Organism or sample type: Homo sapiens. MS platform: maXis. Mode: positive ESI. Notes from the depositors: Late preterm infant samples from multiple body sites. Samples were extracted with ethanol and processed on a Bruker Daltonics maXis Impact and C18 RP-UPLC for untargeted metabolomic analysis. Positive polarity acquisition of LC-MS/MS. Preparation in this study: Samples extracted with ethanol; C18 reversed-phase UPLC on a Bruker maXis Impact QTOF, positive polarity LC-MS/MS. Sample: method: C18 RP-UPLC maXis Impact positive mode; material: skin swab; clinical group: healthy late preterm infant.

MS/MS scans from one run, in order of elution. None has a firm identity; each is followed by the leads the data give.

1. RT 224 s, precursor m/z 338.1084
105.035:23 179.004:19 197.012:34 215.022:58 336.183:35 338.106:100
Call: Tentative composition C18H18NaO5+. The selected precursor is its M+1 isotope peak.

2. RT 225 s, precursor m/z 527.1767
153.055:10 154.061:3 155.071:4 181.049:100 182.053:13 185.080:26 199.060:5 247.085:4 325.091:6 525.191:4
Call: Tentatively COc1cc(C(=O)OCC2OC(Oc3cc(OC)c(OC)c(OC)c3)C(O)C(O)C2O)cc(OC)c1O or a related isomer (C24H30O13, [M+H]+). Class: Tannins. Confidence 0.53.
Peak assignments: 153.055 C8H9O3+ | 155.071 C8H11O3+ | 181.049 C9H9O4+ | 185.080 C9H13O4+ | 199.060 C9H11O5+ | 325.091 C15H17O8+
Candidates for C24H30O13 [M+H]+, with the chance of each: COc1cc(C(=O)OCC2OC(Oc3cc(OC)c(OC)c(OC)c3)C(O)C(O)C2O)cc(OC)c1O 12% | COc1cc(OC)c(OC2OC(COC(=O)c3cc(OC)c(O)c(OC)c3)C(O)C(O)C2O)c(OC)c1 (in silico) 4% | not listed 84%

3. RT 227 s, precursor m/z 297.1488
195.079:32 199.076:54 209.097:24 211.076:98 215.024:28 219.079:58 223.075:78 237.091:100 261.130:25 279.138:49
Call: C19H21O3+; most likely C19H20O3 as [M+H]+. No structure assigned. Confidence 0.87.
Peak assignments: 195.079 C14H11O+ | 199.076 C13H11O2+ (C6H10O lost) | 209.097 C15H13O+ (C4H8O2 lost) | 211.076 C14H11O2+ (C5H10O lost) | 219.079 C16H11O+ (C3H10O2 lost) | 223.075 C15H11O2+ (C4H10O lost) | 237.091 C16H13O2+ (C3H8O lost) | 261.130 C19H17O+ (2 H2O lost) | 279.138 C19H19O2+ (H2O lost)

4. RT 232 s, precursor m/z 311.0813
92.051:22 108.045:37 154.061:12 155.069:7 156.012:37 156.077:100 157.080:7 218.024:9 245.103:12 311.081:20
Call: Likely Sulfadimethoxine, COc1cc(NS(=O)(=O)c2ccc(N)cc2)nc(OC)n1 (C12H14N4O4S, [M+H]+). Class: Benzene and substituted derivatives. Confidence 0.79.
Peak assignments: 92.051 C6H6N+ from *c1ccc(N)cc1 | 108.045 C6H6NO+ | 154.061 C6H8N3O2+ from *Nc1cc(OC)nc(OC)n1 | 156.012 C6H6NO2S+ from *S(=O)(=O)c1ccc(N)cc1 | 156.077 C6H10N3O2+ from *Nc1cc(OC)nc(OC)n1 | 218.024 C6H8N3O4S+ from *S(=O)(=O)Nc1cc(OC)nc(OC)n1 | 245.103 C12H13N4O2+ (H2O2S lost) | 311.081 precursor
Candidates for C12H14N4O4S [M+H]+, with the chance of each: Sulfadimethoxine, COc1cc(NS(=O)(=O)c2ccc(N)cc2)nc(OC)n1 79% | sulphamoprine, COc1cc(OC)nc(NS(=O)(=O)c2ccc(N)cc2)n1 9% | Sulfadoxine, COc1ncnc(NS(=O)(=O)c2ccc(N)cc2)c1OC 5% | not listed 7%

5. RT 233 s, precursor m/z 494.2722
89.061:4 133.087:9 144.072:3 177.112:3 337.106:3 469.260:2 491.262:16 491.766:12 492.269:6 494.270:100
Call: Tentative composition C24H41NNaO8+. This ion alone may not settle the call.

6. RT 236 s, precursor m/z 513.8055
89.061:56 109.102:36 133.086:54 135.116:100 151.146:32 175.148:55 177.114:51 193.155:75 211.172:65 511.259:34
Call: By mass alone: 109.102 C8H13+, 89.061 C4H9O2+. Possible markers: 89.061 (polyethylene glycol unit).

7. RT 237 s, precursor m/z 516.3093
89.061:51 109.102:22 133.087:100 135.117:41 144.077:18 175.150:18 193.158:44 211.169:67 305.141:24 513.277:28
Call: By mass alone: 89.061 C4H9O2+. Possible markers: 89.061 (polyethylene glycol unit). Tentative formulas, best first: C26H47NO7P+, score 0.42.

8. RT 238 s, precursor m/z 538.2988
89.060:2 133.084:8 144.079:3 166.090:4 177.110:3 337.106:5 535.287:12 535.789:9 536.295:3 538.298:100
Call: Tentative composition C26H45NNaO9+. This ion alone may not settle the call.

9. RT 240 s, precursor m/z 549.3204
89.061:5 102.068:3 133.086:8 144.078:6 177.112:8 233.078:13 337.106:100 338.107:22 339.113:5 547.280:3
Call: By mass alone: 89.061 C4H9O2+. Tentative formulas, best first: C26H49N2O8S+, score 0.09.

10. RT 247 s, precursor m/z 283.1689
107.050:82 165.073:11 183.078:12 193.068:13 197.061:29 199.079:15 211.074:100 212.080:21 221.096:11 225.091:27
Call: Tentative composition C19H23O2+. Confidence 0.70.
Peak assignments: 107.050 C7H7O+ | 197.061 C13H9O2+ (C6H14 lost) | 211.074 C14H11O2+ (C5H12 lost) | 221.096 C16H13O+ (C3H10O lost) | 225.091 C15H13O2+ (C4H10 lost)

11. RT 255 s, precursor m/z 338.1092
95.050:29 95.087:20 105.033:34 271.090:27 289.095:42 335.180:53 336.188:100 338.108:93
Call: Tentative composition C18H18NaO5+. The selected precursor is its M+1 isotope peak.

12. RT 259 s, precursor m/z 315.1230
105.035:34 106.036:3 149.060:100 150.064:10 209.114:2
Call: Tentatively Diethylene glycol dibenzoate, O=C(OCCOCCOC(=O)c1ccccc1)c1ccccc1 (C18H18O5, [M+H]+). Confidence 0.56.
Peak assignments: 105.035 C7H5O+ | 149.060 C9H9O2+
Candidates for C18H18O5 [M+H]+, with the chance of each: Diethylene glycol dibenzoate, O=C(OCCOCCOC(=O)c1ccccc1)c1ccccc1 56% | not listed 44%

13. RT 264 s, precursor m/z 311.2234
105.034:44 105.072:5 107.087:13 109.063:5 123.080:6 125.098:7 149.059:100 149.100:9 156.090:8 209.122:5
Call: Tentative composition C18H31O4+. Confidence 0.72.
Peak assignments: 105.034 C7H5O+ | 105.072 C8H9+ | 107.087 C8H11+ | 109.063 C7H9O+ | 123.080 C8H11O+ | 149.059 C9H9O2+

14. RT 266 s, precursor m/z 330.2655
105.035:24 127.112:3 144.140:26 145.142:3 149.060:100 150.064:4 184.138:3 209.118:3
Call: Tentative composition C18H36NO4+. Confidence 0.50.
Peak assignments: 105.035 C7H5O+ | 144.140 C8H18NO+ | 149.060 C9H9O2+

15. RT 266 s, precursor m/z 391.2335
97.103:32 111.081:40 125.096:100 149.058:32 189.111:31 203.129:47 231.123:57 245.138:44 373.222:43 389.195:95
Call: Tentative composition C19H35O8+.
Peak assignments: 97.103 C7H13+ | 111.081 C7H11O+ | 125.096 C8H13O+ | 189.111 C9H17O4+ | 203.129 C10H19O4+ | 231.123 C11H19O5+ | 245.138 C12H21O5+ | 373.222 C19H33O7+ (H2O lost)

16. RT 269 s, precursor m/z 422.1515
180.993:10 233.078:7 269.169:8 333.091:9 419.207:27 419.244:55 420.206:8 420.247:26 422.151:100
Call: Tentative composition C19H26NaO9+. The selected precursor is its M+1 isotope peak.

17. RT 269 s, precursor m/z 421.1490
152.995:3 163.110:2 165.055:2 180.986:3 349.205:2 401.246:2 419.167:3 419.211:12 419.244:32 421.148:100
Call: Tentative composition C19H26NaO9+. A better scan would help confirm this.

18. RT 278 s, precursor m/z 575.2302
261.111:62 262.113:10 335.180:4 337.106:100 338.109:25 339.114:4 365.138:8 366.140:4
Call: Tentative composition C31H36NaO9+. Confidence 0.60.

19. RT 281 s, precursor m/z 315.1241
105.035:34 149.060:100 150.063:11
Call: Tentatively Diethylene glycol dibenzoate, O=C(OCCOCCOC(=O)c1ccccc1)c1ccccc1 (C18H18O5, [M+H]+). Confidence 0.56.
Peak assignments: 105.035 C7H5O+ | 149.060 C9H9O2+
Candidates for C18H18O5 [M+H]+, with the chance of each: Diethylene glycol dibenzoate, O=C(OCCOCCOC(=O)c1ccccc1)c1ccccc1 56% | not listed 44%

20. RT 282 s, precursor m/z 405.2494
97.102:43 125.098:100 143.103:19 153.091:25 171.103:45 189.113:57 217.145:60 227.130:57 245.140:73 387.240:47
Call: Tentative composition C20H37O8+.
Peak assignments: 97.102 C7H13+ | 125.098 C8H13O+ | 153.091 C9H13O2+ | 171.103 C9H15O3+ | 189.113 C9H17O4+ | 217.145 C11H21O4+ | 227.130 C12H19O4+ | 245.140 C12H21O5+ | 387.240 C20H35O7+ (H2O lost)

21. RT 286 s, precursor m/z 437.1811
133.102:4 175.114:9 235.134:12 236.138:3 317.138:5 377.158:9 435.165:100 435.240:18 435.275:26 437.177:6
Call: Tentative composition C20H30NaO9+. A better scan would help confirm this.

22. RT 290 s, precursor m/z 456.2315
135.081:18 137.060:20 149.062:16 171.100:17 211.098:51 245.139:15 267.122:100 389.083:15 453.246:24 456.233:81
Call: Tentative formulas, best first: C25H34N3O3S+, score 0.16.

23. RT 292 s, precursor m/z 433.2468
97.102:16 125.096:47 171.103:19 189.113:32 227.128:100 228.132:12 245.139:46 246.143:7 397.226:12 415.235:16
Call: Probably not a sample metabolite as such: magnesium adduct ion, MgC18H39N3O5S+. Confidence 0.54.

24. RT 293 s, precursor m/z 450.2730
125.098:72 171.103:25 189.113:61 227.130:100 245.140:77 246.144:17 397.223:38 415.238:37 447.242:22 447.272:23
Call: Tentative composition C21H40NO9+.
Peak assignments: 125.098 C8H13O+ | 171.103 C9H15O3+ | 189.113 C9H17O4+ | 227.130 C12H19O4+ | 245.140 C12H21O5+ | 397.223 C21H33O7+ (2 H2O + NH3 lost) | 415.238 C21H35O8+ (H2O + NH3 lost)

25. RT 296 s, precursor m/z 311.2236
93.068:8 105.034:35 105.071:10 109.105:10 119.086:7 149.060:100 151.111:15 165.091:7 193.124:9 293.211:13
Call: C18H31O4+; most likely C18H30O4 as [M+H]+. No structure assigned. Confidence 0.84.
Peak assignments: 93.068 C7H9+ | 105.034 C7H5O+ | 105.071 C8H9+ | 119.086 C9H11+ | 149.060 C9H9O2+ | 151.111 C10H15O+ | 165.091 C10H13O2+ | 193.124 C12H17O2+ | 293.211 C18H29O3+ (H2O lost)

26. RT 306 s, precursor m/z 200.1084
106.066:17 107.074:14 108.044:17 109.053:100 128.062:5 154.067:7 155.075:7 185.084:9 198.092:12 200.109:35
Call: Tentatively 3-(4-methylanilino)phenol, Cc1ccc(Nc2cccc(O)c2)cc1 or a related isomer (C13H13NO, [M+H]+). Class: Benzene and substituted derivatives. Confidence 0.50.
Peak assignments: 106.066 C7H8N+ (C6H6O lost) | 108.044 C6H6NO+ (C7H8 lost) | 200.109 precursor

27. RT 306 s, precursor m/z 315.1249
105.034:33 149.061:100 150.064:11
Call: [M+H]+ of C18H18O5; probably Diethylene glycol dibenzoate, O=C(OCCOCCOC(=O)c1ccccc1)c1ccccc1 or a near isomer. Confidence 0.89.
Peak assignments: 105.034 C7H5O+ | 149.061 C9H9O2+
Candidates for C18H18O5 [M+H]+, with the chance of each: Diethylene glycol dibenzoate, O=C(OCCOCCOC(=O)c1ccccc1)c1ccccc1 48% | not listed 52%

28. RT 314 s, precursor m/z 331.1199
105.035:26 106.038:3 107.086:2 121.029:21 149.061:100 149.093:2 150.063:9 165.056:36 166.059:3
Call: C18H19O6+; most likely C18H18O6 as [M+H]+. No structure assigned. Class: Benzene and substituted derivatives. A better scan would help confirm this. Confidence 0.93.
Peak assignments: 105.035 C7H5O+ | 121.029 C7H5O2+ | 149.061 C9H9O2+ | 165.056 C9H9O3+
Candidates for C18H18O6 [M+H]+, with the chance of each: O=C(OCCOCCOC(=O)c1ccc(O)cc1)c1ccccc1 (in silico) 15% | O=C(OCCOCCOC(=O)c1ccccc1O)c1ccccc1 (in silico) 6% | not listed 79%

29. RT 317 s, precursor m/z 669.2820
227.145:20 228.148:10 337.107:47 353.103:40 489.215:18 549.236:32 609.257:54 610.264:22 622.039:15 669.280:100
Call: Tentative composition C30H46NaO15+. A better scan would help confirm this. Confidence 0.70.
Peak assignments: 227.145 C16H19O+ | 669.280 precursor

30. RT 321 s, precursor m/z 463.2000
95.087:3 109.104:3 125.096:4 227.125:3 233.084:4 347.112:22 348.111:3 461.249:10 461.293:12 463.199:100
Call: Tentative composition C22H32NaO9+. Confidence 0.50.
Peak assignments: 95.087 C7H11+ | 125.096 C8H13O+ | 227.125 C10H20NaO4+ | 233.084 C13H13O4+ | 347.112 C16H20NaO7+ | 463.199 precursor

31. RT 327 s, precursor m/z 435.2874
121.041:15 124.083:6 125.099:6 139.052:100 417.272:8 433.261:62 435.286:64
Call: C24H39N2O5+; most likely C24H38N2O5 as [M+H]+. No structure assigned. Confidence 0.71.
Peak assignments: 121.041 C6H5N2O+ | 139.052 C6H7N2O2+ | 417.272 C24H37N2O4+ (H2O lost) | 435.286 precursor

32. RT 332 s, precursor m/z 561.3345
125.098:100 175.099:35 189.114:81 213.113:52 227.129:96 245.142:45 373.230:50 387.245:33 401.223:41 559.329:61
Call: Tentative composition C28H49O11+. A better scan would help confirm this.

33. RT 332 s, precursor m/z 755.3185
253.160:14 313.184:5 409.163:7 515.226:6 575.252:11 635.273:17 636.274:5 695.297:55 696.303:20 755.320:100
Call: Tentative composition C34H52NaO17+. Confidence 0.67.
Peak assignments: 253.160 C18H21O+ | 313.184 C13H29O8+ | 515.226 C26H36NaO9+ | 755.320 precursor

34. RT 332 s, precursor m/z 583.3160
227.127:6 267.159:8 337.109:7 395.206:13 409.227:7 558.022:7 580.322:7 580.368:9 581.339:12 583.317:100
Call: Tentative composition C28H48NaO11+. A better scan would help confirm this.
